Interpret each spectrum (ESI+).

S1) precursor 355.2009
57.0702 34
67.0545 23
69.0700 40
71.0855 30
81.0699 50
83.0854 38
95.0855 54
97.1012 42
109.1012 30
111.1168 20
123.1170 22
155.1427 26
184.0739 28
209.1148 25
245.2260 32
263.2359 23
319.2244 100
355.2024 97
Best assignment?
Neutral losses: HCl to 319.2244. Fragments with one fitting formula: 155.1427 C10H19O+, 123.1170 C9H15+, 111.1168 C8H15+, 109.1012 C8H13+, 97.1012 C7H13+, 95.0855 C7H11+, 83.0854 C6H11+, 81.0699 C6H9+, 71.0855 C5H11+, 69.0700 C5H9+, 67.0545 C5H7+, 57.0702 C4H9+. Formula: undetermined. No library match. RT 14.8 min.

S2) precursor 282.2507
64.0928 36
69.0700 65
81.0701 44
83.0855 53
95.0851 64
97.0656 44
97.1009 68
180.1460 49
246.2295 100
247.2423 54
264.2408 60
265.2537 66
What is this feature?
Ion formula probably C18H33O2+. The selected precursor is its M+1 isotope peak. RT 14.8 min.

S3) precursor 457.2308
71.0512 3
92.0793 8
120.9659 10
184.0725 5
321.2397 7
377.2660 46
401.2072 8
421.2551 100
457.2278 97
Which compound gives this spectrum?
Neutral losses: HCl to 421.2551, HPO3 to 377.2660. Formula: undetermined. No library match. RT 14.9 min.

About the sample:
Source: Homo sapiens
Sample: method: LC-MS/MS positive, data-dependent MS2 setting IE1; material: vaginal fluid
Data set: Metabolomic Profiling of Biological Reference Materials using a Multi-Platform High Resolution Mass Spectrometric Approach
Tags: Metabolomics, Biofluid
